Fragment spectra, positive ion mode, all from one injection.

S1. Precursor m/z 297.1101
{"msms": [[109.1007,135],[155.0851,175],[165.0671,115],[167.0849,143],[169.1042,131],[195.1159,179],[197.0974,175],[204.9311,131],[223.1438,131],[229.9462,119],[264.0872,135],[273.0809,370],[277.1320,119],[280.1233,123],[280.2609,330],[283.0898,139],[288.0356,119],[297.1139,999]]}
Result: Losses from the precursor: C5H8O4 to 165.0671. Small ions: 155.0851 C12H11+, 109.1007 C8H13+. It comes off at 376 s.

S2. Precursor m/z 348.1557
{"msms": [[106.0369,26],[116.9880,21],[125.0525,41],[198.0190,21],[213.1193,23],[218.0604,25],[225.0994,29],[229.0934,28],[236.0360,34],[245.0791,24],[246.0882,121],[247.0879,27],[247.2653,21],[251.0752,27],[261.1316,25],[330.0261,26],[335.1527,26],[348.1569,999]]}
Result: Ion formula C20H23NNaO3+; adduct and structure open. This scan alone may not settle the call. It comes off at 374 s.

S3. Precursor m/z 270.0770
{"msms": [[148.1204,31],[171.0643,18],[181.0495,33,"C9H9O4+ (C6H3N lost)"],[184.0861,27],[192.9103,28],[199.0677,32],[213.1170,31],[223.0245,29],[225.0407,25],[227.0549,39],[228.0605,42],[229.0638,31],[245.0927,30],[246.0853,27],[255.0520,197],[257.0660,27],[259.1061,20],[270.0746,999,"C15H12NO4+ precursor"]]}
Result: Tentative composition C15H12NO4+. This scan alone may not settle the call. (p = 0.75). It comes off at 372 s.

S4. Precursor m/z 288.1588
{"msms": [[168.0493,60],[173.0540,123],[177.0492,59],[189.0541,193,"C11H9O3+ (C6H13N lost)"],[190.0611,62],[201.0532,57,"C12H9O3+ (C5H13N lost)"],[210.0678,63],[213.0536,56],[227.0570,67],[229.0836,91,"C14H13O3+ (C3H9N lost)"],[243.0722,73],[243.1019,999,"C15H15O3+ (C2H7N lost)"],[244.1049,119],[270.0746,250],[273.0655,132],[275.0715,73],[279.0780,312],[284.0969,76]]}
Result: Tentative composition C17H22NO3+. (p = 0.56). It comes off at 365 s.

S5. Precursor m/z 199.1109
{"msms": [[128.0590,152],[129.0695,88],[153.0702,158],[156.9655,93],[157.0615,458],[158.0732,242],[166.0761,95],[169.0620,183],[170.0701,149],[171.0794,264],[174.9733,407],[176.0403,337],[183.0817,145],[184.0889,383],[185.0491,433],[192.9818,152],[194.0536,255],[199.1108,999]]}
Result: Tentative composition C14H15O+. This scan alone may not settle the call. Some main peaks are unassigned, so the spectrum may be mixed. It comes off at 372 s.

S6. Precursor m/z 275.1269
{"msms": [[159.0672,16],[161.0615,15],[175.0382,126,"C10H7O3+"],[176.0462,470],[177.0514,27],[179.0449,17],[185.0566,21],[203.0298,24],[204.0404,999],[205.0464,97],[206.0491,21],[219.0659,391,"C12H11O4+ (C4H8 lost)"],[229.0826,48],[239.0492,17],[244.0551,16],[259.0907,18],[266.0743,46],[275.1276,574,"C16H19O4+ precursor"]]}
Result: Tentatively O-Methylcedrelopsin, COc1cc2ccc(=O)oc2c(CC=C(C)C)c1OC or a related isomer (C16H18O4, [M+H]+). (p = 0.57). It comes off at 374 s.

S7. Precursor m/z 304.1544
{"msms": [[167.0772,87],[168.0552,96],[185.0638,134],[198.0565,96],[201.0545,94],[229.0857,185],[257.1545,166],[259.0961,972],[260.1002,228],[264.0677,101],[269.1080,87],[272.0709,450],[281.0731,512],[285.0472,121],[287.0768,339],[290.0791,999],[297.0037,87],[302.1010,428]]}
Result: Tentative composition C17H22NO4+. This scan alone may not settle the call. Some main peaks are unassigned, so the spectrum may be mixed. It comes off at 372 s.

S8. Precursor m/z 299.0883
{"msms": [[121.1064,148],[175.0379,198,"C10H7O3+"],[186.1040,141],[188.0452,101],[199.0356,111,"C10H8NaO3+"],[205.0466,151,"C9H10NaO4+ (C6H6O lost)"],[241.0671,305],[247.0405,124],[257.0630,127],[259.0937,215],[277.9975,117],[281.0769,999,"C15H14NaO4+ (H2O lost)"],[282.0755,107],[282.0948,168],[288.0894,127],[296.0794,168],[297.0902,161],[299.0840,215,"C15H16NaO5+ precursor"]]}
Result: Tentatively Lactucin, C=C1C(=O)OC2C3C(CO)=CC(=O)C3=C(C)CC(O)C12 (C15H16O5, [M+Na]+). This scan alone may not settle the call. (p = 0.53). It comes off at 367 s.
Chance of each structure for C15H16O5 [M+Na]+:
- 0.53 Lactucin, C=C1C(=O)OC2C3C(CO)=CC(=O)C3=C(C)CC(O)C12
- 0.47 not listed

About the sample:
Organism: Citrus sinensis
Acquired on: maXis 4G
Preparation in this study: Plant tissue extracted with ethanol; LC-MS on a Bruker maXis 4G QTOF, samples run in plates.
Genotype: rootstock: Swingle
Material: Roots
Strain: Valencia
Hlb disease rating: 5
Health: Sick
Dataset: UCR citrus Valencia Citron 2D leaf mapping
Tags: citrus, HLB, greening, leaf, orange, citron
